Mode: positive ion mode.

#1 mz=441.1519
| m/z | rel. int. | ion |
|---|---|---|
| 71.0495 | 4 | C4H7O+ |
| 73.0786 | 3 |  |
| 81.0334 | 4 | C5H5O+ |
| 81.0701 | 4 | C6H9+ |
| 89.0597 | 7 | C4H9O2+ |
| 91.0543 | 6 | C7H7+ |
| 93.0699 | 7 | C7H9+ |
| 95.0857 | 12 | C7H11+ |
| 99.0443 | 5 | C5H7O2+ |
| 99.0803 | 4 | C6H11O+ |
| 105.0702 | 4 | C8H9+ |
| 107.0856 | 4 | C8H11+ |
| 109.1018 | 6 | C8H13+ |
| 119.0494 | 18 | C8H7O+ |
| 119.0856 | 8 | C9H11+ |
| 131.0857 | 4 | C10H11+ |
| 133.0860 | 6 | C6H13O3+ |
| 133.1012 | 5 | C10H13+ |
| 139.0750 | 4 | C8H11O2+ |
| 139.1124 | 4 | C9H15O+ |
| 145.1009 | 5 | C11H13+ |
| 147.0440 | 32 | C9H7O2+ |
| 149.0956 | 5 | C10H13O+ |
| 175.1117 | 4 | C12H15O+ |
| 191.0705 | 16 | C11H11O3+ |
| 282.1421 | 4 |  |
| 319.1158 | 31 | C15H20NaO6+ |
| 423.1033 | 5 |  |
| 441.1540 | 100 | C22H26NaO8+ precursor |
Result: Ion C22H26NaO8+, likely [M+Na]+ of C22H26O8; structure open. tR 234 s.

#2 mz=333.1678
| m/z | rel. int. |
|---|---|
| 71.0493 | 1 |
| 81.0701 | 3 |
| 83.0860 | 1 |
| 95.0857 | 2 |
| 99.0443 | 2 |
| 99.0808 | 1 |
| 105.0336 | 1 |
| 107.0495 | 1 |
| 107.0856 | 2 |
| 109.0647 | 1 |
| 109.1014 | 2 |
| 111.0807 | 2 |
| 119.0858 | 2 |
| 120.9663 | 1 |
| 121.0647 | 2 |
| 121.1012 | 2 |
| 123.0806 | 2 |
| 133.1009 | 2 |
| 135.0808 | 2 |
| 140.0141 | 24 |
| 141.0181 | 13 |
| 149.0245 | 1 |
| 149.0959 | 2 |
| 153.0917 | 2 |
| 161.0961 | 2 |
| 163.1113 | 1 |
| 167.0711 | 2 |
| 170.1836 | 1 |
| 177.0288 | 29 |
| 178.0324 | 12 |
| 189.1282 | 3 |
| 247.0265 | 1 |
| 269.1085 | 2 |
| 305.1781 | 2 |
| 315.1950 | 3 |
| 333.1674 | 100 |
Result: Tentative composition C17H26NaO5+. This scan alone may not settle the call. tR 246 s.

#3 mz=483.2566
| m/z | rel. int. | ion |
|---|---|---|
| 57.9885 | 5 |  |
| 59.0497 | 31 | C3H7O+ |
| 73.0288 | 11 | C3H5O2+ |
| 80.0235 | 12 |  |
| 80.0548 | 8 |  |
| 87.0442 | 17 | C4H7O2+ |
| 89.0599 | 78 | C4H9O2+ |
| 93.0701 | 16 | C7H9+ |
| 96.1118 | 5 |  |
| 97.0646 | 6 | C6H9O+ |
| 97.1016 | 6 | C7H13+ |
| 99.0441 | 5 | C5H7O2+ |
| 102.0675 | 8 |  |
| 105.0333 | 7 | C7H5O+ |
| 105.0699 | 6 | C8H9+ |
| 107.0855 | 6 | C8H11+ |
| 119.0858 | 7 | C9H11+ |
| 121.0648 | 69 | C8H9O+ |
| 123.0419 | 100 | C5H8NaO2+ |
| 125.0961 | 6 | C8H13O+ |
| 133.0860 | 42 | C6H13O3+ |
| 149.0597 | 7 | C9H9O2+ |
| 149.0969 | 8 | C10H13O+ |
| 163.0752 | 7 | C10H11O2+ |
| 165.0911 | 22 | C10H13O2+ |
| 167.0680 | 12 | C7H12NaO3+ |
| 177.1126 | 13 | C8H17O4+ |
| 209.1162 | 12 |  |
| 251.1259 | 13 | C12H20NaO4+ |
| 267.1204 | 11 | C12H20NaO5+ |
| 293.8362 | 7 |  |
| 483.2523 | 41 | C23H40NaO9+ precursor |
Result: Tentative composition C23H40NaO9+. Another ion of the same compound would help confirm this. tR 234 s.

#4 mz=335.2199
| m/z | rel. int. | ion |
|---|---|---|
| 71.0495 | 3 | C4H7O+ |
| 71.0859 | 2 | C5H11+ |
| 81.0697 | 4 | C6H9+ |
| 93.0699 | 5 | C7H9+ |
| 95.0493 | 3 | C6H7O+ |
| 95.0856 | 5 | C7H11+ |
| 99.0443 | 3 | C5H7O2+ |
| 105.0701 | 2 | C8H9+ |
| 107.0855 | 6 | C8H11+ |
| 109.0652 | 4 | C7H9O+ |
| 109.1012 | 3 | C8H13+ |
| 111.0803 | 3 | C7H11O+ |
| 119.0853 | 3 | C9H11+ |
| 121.0648 | 3 | C8H9O+ |
| 121.1015 | 6 | C9H13+ |
| 123.0803 | 4 | C8H11O+ |
| 125.0594 | 3 | C7H9O2+ |
| 125.0962 | 3 | C8H13O+ |
| 127.1125 | 3 | C8H15O+ |
| 131.0861 | 3 | C10H11+ |
| 133.1011 | 4 | C10H13+ |
| 135.0802 | 4 | C9H11O+ |
| 145.1017 | 3 | C11H13+ |
| 149.0959 | 4 | C10H13O+ |
| 151.1123 | 2 | C10H15O+ |
| 163.0748 | 3 | C10H11O2+ |
| 163.1113 | 5 | C11H15O+ |
| 165.1273 | 3 | C11H17O+ |
| 171.1169 | 3 | C13H15+ |
| 179.1080 | 3 |  |
| 195.1027 | 2 |  |
| 207.0282 | 2 |  |
| 299.2004 | 3 |  |
| 317.1755 | 4 |  |
| 317.2105 | 13 |  |
| 335.2200 | 100 | C18H32NaO4+ precursor |
Result: Tentative composition C18H32NaO4+. The call may need more than this one scan. tR 238 s.

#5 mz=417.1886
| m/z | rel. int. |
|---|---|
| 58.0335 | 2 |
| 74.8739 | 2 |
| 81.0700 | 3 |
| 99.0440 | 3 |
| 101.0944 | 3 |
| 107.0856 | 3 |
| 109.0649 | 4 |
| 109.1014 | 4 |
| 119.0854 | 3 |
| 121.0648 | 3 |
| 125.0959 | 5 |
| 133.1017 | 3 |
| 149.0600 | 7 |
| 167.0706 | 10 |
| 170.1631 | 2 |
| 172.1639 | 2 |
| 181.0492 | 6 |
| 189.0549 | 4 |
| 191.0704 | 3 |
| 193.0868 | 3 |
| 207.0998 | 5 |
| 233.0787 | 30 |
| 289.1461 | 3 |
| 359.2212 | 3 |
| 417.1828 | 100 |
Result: Fragments with one fitting formula: 167.0706 C9H11O3+, 133.1017 C10H13+, 125.0959 C8H13O+, 121.0648 C8H9O+, 119.0854 C9H11+, 109.1014 C8H13+, 109.0649 C7H9O+, 107.0856 C8H11+, 99.0440 C5H7O2+, 81.0700 C6H9+. Formula: undetermined. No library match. tR 243 s.

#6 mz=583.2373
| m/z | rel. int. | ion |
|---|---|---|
| 67.0545 | 13 | C5H7+ |
| 79.0545 | 11 | C6H7+ |
| 81.0338 | 10 | C5H5O+ |
| 81.0701 | 17 | C6H9+ |
| 83.0494 | 15 | C5H7O+ |
| 89.0599 | 8 | C4H9O2+ |
| 91.0543 | 13 | C7H7+ |
| 93.0699 | 13 | C7H9+ |
| 95.0492 | 56 | C6H7O+ |
| 105.0700 | 12 | C8H9+ |
| 109.0651 | 8 | C7H9O+ |
| 117.0698 | 34 | C9H9+ |
| 121.0648 | 16 | C8H9O+ |
| 123.0417 | 11 | C5H8NaO2+ |
| 128.0622 | 13 | C10H8+• |
| 129.0696 | 14 | C10H9+ |
| 131.0857 | 19 | C10H11+ |
| 133.0649 | 9 | C9H9O+ |
| 135.0814 | 7 | C9H11O+ |
| 141.0698 | 8 | C11H9+ |
| 143.0856 | 100 | C11H11+ |
| 147.0811 | 12 | C10H11O+ |
| 155.0860 | 13 | C12H11+ |
| 157.1012 | 16 | C12H13+ |
| 159.1173 | 25 | C12H15+ |
| 177.1272 | 7 | C12H17O+ |
| 183.1173 | 21 | C14H15+ |
| 201.1279 | 48 | C14H17O+ |
| 223.1095 | 7 | C14H16NaO+ |
| 261.1487 | 13 | C16H21O3+ |
| 283.1299 | 19 | C16H20NaO3+ |
| 343.1520 | 23 | C18H24NaO5+ |
| 403.1717 | 35 | C20H28NaO7+ |
| 463.1940 | 43 | C22H32NaO9+ |
| 523.2137 | 58 | C24H36NaO11+ loss of C2H4O2 |
| 583.2350 | 64 | C26H40NaO13+ precursor |
Result: Tentative composition C26H40NaO13+. tR 244 s.

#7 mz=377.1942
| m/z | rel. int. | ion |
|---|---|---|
| 71.0496 | 4 | C4H7O+ |
| 81.0702 | 4 | C6H9+ |
| 89.0601 | 2 | C4H9O2+ |
| 93.0700 | 5 | C7H9+ |
| 95.0857 | 4 | C7H11+ |
| 99.0443 | 6 | C5H7O2+ |
| 105.0699 | 3 | C8H9+ |
| 107.0857 | 6 | C8H11+ |
| 109.0650 | 3 | C7H9O+ |
| 109.1016 | 4 | C8H13+ |
| 121.1014 | 3 | C9H13+ |
| 123.0419 | 3 | C5H8NaO2+ |
| 123.0807 | 4 | C8H11O+ |
| 125.0963 | 10 | C8H13O+ |
| 127.1117 | 10 | C8H15O+ |
| 133.1013 | 4 | C10H13+ |
| 135.0803 | 2 | C9H11O+ |
| 135.1170 | 2 | C10H15+ |
| 141.0911 | 2 | C8H13O2+ |
| 145.1015 | 2 | C11H13+ |
| 147.1171 | 5 | C11H15+ |
| 149.0963 | 4 | C10H13O+ |
| 151.1121 | 3 | C10H15O+ |
| 155.1067 | 6 | C9H15O2+ |
| 159.1172 | 3 | C12H15+ |
| 161.0966 | 3 | C11H13O+ |
| 163.1123 | 3 | C11H15O+ |
| 171.1175 | 2 | C13H15+ |
| 175.1485 | 3 | C13H19+ |
| 189.1280 | 4 | C13H17O+ |
| 193.1592 | 3 | C13H21O+ |
| 205.1227 | 3 | C13H17O2+ |
| 207.1022 | 3 | C12H15O3+ |
| 209.1170 | 2 | C12H17O3+ |
| 359.2202 | 3 |  |
| 377.1936 | 100 | C19H30NaO6+ precursor |
Result: Tentative composition C19H30NaO6+. Another ion of the same compound would help confirm this. tR 233 s.

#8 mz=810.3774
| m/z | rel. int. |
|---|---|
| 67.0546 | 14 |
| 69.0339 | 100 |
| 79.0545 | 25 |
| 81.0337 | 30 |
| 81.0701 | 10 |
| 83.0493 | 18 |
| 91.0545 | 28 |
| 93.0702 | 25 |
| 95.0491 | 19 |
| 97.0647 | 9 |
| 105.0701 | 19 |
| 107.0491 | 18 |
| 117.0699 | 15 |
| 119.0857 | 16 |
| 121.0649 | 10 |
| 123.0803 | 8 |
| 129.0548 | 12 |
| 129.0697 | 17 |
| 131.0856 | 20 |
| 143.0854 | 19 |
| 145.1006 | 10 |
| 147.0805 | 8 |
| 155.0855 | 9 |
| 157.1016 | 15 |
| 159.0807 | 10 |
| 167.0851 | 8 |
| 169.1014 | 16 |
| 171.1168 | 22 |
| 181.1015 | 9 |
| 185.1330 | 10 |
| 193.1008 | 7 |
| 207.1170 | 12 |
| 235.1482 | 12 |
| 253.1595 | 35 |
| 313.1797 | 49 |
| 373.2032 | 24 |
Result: Fragments with one fitting formula: 171.1168 C13H15+, 169.1014 C13H13+, 157.1016 C12H13+, 155.0855 C12H11+, 143.0854 C11H11+, 131.0856 C10H11+, 129.0697 C10H9+, 129.0548 C6H9O3+, 123.0803 C8H11O+, 121.0649 C8H9O+, 119.0857 C9H11+, 117.0699 C9H9+, 107.0491 C7H7O+, 105.0701 C8H9+, 97.0647 C6H9O+, 95.0491 C6H7O+, 93.0702 C7H9+, 91.0545 C7H7+, 83.0493 C5H7O+, 81.0701 C6H9+, 81.0337 C5H5O+, 79.0545 C6H7+, 69.0339 C4H5O+, 67.0546 C5H7+. Often a marker: 91.0545 (benzyl or tropylium); isomers are possible. Formula: undetermined. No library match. tR 235 s.

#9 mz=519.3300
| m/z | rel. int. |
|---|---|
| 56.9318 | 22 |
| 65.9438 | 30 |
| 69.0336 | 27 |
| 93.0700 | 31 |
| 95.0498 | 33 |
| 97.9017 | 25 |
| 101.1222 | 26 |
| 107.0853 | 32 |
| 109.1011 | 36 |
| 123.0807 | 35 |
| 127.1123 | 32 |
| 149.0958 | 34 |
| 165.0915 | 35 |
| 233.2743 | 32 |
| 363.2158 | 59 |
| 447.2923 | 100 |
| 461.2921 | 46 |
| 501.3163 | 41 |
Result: Fragments with one fitting formula: 165.0915 C10H13O2+, 149.0958 C10H13O+, 127.1123 C8H15O+, 123.0807 C8H11O+, 109.1011 C8H13+, 107.0853 C8H11+, 93.0700 C7H9+, 69.0336 C4H5O+. Formula: undetermined. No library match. tR 241 s.

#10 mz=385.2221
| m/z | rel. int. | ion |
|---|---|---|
| 55.0548 | 13 | C4H7+ |
| 67.0547 | 38 | C5H7+ |
| 69.0702 | 11 | C5H9+ |
| 79.0545 | 7 | C6H7+ |
| 81.0702 | 16 | C6H9+ |
| 83.0857 | 52 | C6H11+ |
| 93.0698 | 11 | C7H9+ |
| 95.0495 | 5 | C6H7O+ |
| 95.0856 | 100 | C7H11+ |
| 97.0654 | 5 | C6H9O+ |
| 97.1012 | 38 | C7H13+ |
| 99.0803 | 23 | C6H11O+ |
| 105.0701 | 7 | C8H9+ |
| 107.0856 | 18 | C8H11+ |
| 109.1010 | 48 | C8H13+ |
| 111.0804 | 18 | C7H11O+ |
| 119.0853 | 9 | C9H11+ |
| 121.1008 | 7 | C9H13+ |
| 123.0805 | 8 | C8H11O+ |
| 125.0963 | 46 | C8H13O+ |
| 135.0808 | 6 | C9H11O+ |
| 143.1074 | 7 | C8H15O2+ |
| 145.1015 | 6 | C11H13+ |
| 153.0907 | 6 | C9H13O2+ |
| 157.0860 | 7 | C8H13O3+ |
| 159.1020 | 15 | C8H15O3+ |
| 171.1019 | 5 | C9H15O3+ |
| 173.1173 | 10 | C9H17O3+ |
| 175.0972 | 26 | C8H15O4+ |
| 189.1124 | 31 | C9H17O4+ |
| 213.1126 | 10 | C11H17O4+ |
| 227.1276 | 9 | C12H19O4+ |
| 229.0750 | 18 |  |
| 247.0866 | 9 |  |
| 285.1016 | 8 |  |
| 385.2217 | 56 | C20H33O7+ precursor |
Result: Tentative composition C20H33O7+. Another ion of the same compound would help confirm this. tR 243 s.

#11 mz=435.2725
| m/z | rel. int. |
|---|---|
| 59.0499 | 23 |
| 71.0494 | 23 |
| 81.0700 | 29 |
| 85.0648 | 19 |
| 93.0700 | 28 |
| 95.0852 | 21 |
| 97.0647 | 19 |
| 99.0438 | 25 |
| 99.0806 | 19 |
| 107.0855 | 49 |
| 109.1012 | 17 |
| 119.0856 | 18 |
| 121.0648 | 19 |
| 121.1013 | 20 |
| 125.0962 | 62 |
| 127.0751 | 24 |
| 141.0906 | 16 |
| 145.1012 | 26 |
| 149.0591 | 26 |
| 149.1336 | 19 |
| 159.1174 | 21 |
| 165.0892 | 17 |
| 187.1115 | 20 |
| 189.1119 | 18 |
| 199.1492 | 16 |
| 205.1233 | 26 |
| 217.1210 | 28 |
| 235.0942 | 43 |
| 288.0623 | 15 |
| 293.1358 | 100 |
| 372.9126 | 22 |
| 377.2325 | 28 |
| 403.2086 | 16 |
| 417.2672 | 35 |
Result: Fragments with one fitting formula: 159.1174 C12H15+, 145.1012 C11H13+, 141.0906 C8H13O2+, 127.0751 C7H11O2+, 125.0962 C8H13O+, 121.1013 C9H13+, 121.0648 C8H9O+, 119.0856 C9H11+, 109.1012 C8H13+, 107.0855 C8H11+, 99.0806 C6H11O+, 99.0438 C5H7O2+, 97.0647 C6H9O+, 95.0852 C7H11+, 93.0700 C7H9+, 85.0648 C5H9O+, 81.0700 C6H9+, 71.0494 C4H7O+. Formula: undetermined. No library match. tR 238 s.

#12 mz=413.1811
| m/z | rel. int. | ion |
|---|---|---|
| 89.0598 | 22 | C4H9O2+ |
| 105.0336 | 12 | C7H5O+ |
| 113.0597 | 5 | C6H9O2+ |
| 115.0391 | 11 | C5H7O3+ |
| 149.0599 | 100 | C9H9O2+ |
| 193.0861 | 10 | C11H13O3+ |
| 247.1183 | 3 |  |
Result: Ion C20H29O9+, likely [M+H]+ of C20H28O9; structure open. Likely class: Benzene and substituted derivatives. tR 235 s.

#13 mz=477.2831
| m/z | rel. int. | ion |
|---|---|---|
| 50.9550 | 5 |  |
| 55.0549 | 7 | C4H7+ |
| 59.0497 | 9 | C3H7O+ |
| 69.0338 | 7 | C4H5O+ |
| 71.0493 | 6 | C4H7O+ |
| 81.0701 | 13 | C6H9+ |
| 89.0598 | 7 |  |
| 95.0856 | 11 | C7H11+ |
| 97.0648 | 8 | C6H9O+ |
| 97.9899 | 5 |  |
| 99.0442 | 14 | C5H7O2+ |
| 99.0804 | 8 | C6H11O+ |
| 107.0853 | 9 | C8H11+ |
| 109.1009 | 8 | C8H13+ |
| 121.1010 | 8 | C9H13+ |
| 123.0807 | 11 | C8H11O+ |
| 125.0961 | 20 | C8H13O+ |
| 133.1011 | 14 | C10H13+ |
| 137.0970 | 9 | C9H13O+ |
| 145.1009 | 6 | C11H13+ |
| 149.0595 | 11 | C9H9O2+ |
| 151.0758 | 7 | C9H11O2+ |
| 153.0909 | 6 | C9H13O2+ |
| 156.1729 | 6 |  |
| 159.1166 | 6 | C12H15+ |
| 162.0222 | 14 |  |
| 163.1122 | 8 | C11H15O+ |
| 165.0914 | 7 | C10H13O2+ |
| 189.1123 | 7 | C9H17O4+ |
| 189.1276 | 8 | C13H17O+ |
| 233.0768 | 43 |  |
| 261.1082 | 7 |  |
| 279.2304 | 12 | C16H32NaO2+ |
| 345.6966 | 7 |  |
| 383.1641 | 10 |  |
| 477.2842 | 100 | C25H42NaO7+ precursor |
Result: Tentative composition C25H42NaO7+. This scan alone may not settle the call. tR 239 s.

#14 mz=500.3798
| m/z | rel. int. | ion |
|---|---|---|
| 57.0340 | 7 | C3H5O+ |
| 59.0497 | 100 | C3H7O+ |
| 115.0754 | 4 |  |
| 117.0911 | 39 | C6H13O2+ |
| 175.1330 | 15 | C9H19O3+ |
| 233.1751 | 4 |  |
Result: Likely PPG (8), CC(O)COC(C)COC(C)COC(C)COC(C)COC(C)COC(C)COC(C)CO (C24H50O9, [M+NH4]+). Likely class: Organooxygen compounds. tR 239 s.
Ranked candidates for C24H50O9 [M+NH4]+: 72% PPG (8), CC(O)COC(C)COC(C)COC(C)COC(C)COC(C)COC(C)COC(C)CO; 6% CC(O)COC(C)COC(C)COC(C)COCC(C)OCC(C)OCC(C)OCC(C)O; 22% something else

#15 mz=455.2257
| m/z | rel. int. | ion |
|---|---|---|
| 55.0549 | 1 | C4H7+ |
| 83.0858 | 2 | C6H11+ |
| 97.1014 | 3 | C7H13+ |
| 107.0856 | 2 | C8H11+ |
| 125.0964 | 6 | C8H13O+ |
| 133.1012 | 1 |  |
| 135.0805 | 1 |  |
| 143.1064 | 1 |  |
| 171.1017 | 1 | C9H15O3+ |
| 175.0967 | 1 |  |
| 189.1126 | 6 | C9H17O4+ |
| 211.0943 | 24 | C9H16NaO4+ |
| 245.1384 | 6 | C12H21O5+ |
| 267.1205 | 18 | C12H20NaO5+ |
| 455.2253 | 100 | C21H36NaO9+ precursor |
Result: Tentative composition C21H36NaO9+. tR 237 s.

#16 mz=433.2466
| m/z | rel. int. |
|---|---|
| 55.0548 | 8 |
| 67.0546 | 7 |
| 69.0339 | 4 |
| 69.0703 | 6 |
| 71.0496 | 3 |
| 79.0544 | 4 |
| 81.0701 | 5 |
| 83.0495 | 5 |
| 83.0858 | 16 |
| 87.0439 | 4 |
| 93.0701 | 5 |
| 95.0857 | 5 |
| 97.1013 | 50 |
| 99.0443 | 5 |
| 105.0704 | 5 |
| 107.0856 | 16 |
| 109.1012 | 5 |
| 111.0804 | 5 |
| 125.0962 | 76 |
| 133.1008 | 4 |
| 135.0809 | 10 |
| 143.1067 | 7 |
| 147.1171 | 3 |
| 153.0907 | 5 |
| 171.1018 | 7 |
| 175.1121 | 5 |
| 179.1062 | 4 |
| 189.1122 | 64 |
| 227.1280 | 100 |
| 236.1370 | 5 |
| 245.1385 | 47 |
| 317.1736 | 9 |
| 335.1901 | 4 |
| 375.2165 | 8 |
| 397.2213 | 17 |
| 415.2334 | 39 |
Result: Reads as magnesium adduct ion (MgC18H39N3O5S+). tR 240 s.

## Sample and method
Species: Homo sapiens
MS platform: Q Exactive
Preparation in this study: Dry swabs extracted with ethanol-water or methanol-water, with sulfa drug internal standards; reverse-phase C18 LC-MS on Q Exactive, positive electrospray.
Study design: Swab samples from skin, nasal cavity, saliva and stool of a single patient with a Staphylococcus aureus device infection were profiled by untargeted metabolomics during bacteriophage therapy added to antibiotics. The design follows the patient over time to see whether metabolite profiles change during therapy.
Treatment: bacteriophage therapy with antibiotics
Method: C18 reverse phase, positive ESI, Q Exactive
Material: skin swab
Clinical group: Staphylococcus aureus device infection
Extract: ethanol-water (1:1)
Time: day 5
Data set: Bacteriophage
Keywords: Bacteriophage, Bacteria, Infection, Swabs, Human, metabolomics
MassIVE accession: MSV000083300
